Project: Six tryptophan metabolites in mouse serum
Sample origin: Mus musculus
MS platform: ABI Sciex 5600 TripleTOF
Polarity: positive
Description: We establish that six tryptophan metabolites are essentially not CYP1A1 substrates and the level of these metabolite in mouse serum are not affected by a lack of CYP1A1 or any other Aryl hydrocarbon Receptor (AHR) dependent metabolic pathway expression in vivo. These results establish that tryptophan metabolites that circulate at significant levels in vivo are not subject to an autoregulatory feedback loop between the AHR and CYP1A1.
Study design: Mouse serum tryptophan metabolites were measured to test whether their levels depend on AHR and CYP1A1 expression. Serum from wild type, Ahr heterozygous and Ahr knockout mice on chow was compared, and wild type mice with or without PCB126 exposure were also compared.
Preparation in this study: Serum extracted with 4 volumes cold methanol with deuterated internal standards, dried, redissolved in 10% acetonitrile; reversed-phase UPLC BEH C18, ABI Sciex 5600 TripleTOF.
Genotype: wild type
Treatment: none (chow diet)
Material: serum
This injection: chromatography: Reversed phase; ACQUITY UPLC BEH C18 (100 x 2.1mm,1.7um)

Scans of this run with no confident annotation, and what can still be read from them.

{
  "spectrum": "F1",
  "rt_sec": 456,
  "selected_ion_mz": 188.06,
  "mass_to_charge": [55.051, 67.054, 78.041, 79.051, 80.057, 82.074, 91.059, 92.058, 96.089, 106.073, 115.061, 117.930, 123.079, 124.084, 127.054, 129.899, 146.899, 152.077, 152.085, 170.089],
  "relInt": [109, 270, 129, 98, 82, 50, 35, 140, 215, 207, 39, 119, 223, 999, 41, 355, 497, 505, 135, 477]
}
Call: Reads as inorganic or metal-containing ion. A better scan would help confirm this. (p = 0.78)

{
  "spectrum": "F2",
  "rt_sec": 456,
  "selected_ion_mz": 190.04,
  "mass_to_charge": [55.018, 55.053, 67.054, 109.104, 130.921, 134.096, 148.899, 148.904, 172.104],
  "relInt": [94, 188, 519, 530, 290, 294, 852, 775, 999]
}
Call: Reads as inorganic or metal-containing ion. A better scan would help confirm this. (p = 0.78)

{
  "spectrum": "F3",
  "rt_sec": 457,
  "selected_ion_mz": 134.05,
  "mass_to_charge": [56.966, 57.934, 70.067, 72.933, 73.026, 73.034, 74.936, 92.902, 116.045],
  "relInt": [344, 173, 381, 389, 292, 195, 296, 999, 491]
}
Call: Reads as inorganic or metal-containing ion. A better scan would help confirm this. (p = 0.78)

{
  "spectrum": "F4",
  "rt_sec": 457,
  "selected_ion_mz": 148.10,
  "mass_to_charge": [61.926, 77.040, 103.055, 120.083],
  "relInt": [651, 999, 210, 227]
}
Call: Reads as inorganic or metal-containing ion. A better scan would help confirm this. (p = 0.78)

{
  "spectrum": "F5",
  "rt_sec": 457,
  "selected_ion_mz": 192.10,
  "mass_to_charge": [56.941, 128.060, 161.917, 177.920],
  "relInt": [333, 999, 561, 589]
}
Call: Reads as inorganic or metal-containing ion. A better scan would help confirm this. (p = 0.78)

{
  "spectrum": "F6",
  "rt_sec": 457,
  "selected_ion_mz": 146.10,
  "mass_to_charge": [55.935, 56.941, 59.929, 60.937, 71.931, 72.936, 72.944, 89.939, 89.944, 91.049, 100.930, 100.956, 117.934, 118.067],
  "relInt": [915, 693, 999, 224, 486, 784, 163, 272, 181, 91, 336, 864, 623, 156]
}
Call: Reads as inorganic or metal-containing ion. (p = 0.80)

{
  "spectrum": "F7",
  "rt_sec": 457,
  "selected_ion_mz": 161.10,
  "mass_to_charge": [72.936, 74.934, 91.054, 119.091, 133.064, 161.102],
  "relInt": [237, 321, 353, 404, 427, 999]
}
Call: Reads as inorganic or metal-containing ion. A better scan would help confirm this. (p = 0.78)

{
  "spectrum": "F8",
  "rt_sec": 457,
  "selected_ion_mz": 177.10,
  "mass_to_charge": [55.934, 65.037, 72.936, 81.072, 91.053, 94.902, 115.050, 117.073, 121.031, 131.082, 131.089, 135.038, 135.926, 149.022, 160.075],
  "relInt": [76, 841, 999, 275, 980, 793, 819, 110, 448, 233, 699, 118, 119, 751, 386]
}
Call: Reads as inorganic or metal-containing ion. A better scan would help confirm this. (p = 0.78)

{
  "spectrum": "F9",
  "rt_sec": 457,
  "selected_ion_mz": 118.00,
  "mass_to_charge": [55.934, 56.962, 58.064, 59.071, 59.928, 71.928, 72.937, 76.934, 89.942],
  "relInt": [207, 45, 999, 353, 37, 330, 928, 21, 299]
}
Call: Reads as inorganic or metal-containing ion. (p = 0.80)

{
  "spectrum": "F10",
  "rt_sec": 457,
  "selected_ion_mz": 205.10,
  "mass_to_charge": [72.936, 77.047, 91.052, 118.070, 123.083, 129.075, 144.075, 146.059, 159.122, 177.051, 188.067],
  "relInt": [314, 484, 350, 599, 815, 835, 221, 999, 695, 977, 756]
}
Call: Reads as inorganic or metal-containing ion. A better scan would help confirm this. (p = 0.78)

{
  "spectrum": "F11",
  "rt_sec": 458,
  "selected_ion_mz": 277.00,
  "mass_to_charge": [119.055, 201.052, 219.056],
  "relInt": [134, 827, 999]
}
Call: Reads as inorganic or metal-containing ion. A better scan would help confirm this. (p = 0.78)

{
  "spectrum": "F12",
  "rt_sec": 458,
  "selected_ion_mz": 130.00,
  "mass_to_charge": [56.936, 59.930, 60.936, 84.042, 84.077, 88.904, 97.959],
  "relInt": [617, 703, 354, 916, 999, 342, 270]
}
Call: Reads as inorganic or metal-containing ion. A better scan would help confirm this. (p = 0.78)

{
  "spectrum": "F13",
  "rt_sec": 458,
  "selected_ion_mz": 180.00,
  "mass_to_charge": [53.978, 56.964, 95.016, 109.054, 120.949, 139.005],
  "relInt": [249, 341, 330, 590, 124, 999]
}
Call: Reads as inorganic or metal-containing ion. A better scan would help confirm this. (p = 0.78)

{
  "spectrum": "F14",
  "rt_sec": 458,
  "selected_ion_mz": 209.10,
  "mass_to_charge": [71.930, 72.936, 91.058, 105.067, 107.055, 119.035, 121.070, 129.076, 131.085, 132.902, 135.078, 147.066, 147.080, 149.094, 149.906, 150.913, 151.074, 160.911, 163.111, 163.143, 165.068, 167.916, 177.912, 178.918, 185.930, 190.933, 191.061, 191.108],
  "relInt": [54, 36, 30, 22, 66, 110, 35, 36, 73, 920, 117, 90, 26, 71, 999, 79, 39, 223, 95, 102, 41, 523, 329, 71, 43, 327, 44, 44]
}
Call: Reads as inorganic or metal-containing ion. (p = 0.80)

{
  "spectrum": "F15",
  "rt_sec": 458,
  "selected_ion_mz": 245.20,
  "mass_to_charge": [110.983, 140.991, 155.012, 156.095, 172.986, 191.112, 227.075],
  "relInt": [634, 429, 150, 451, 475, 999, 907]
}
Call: Reads as inorganic or metal-containing ion. A better scan would help confirm this. (p = 0.78)

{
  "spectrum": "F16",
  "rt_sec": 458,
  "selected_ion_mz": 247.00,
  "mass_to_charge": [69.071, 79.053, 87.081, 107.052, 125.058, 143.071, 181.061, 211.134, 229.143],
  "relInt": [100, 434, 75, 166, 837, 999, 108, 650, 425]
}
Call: Reads as inorganic or metal-containing ion. A better scan would help confirm this. (p = 0.78)
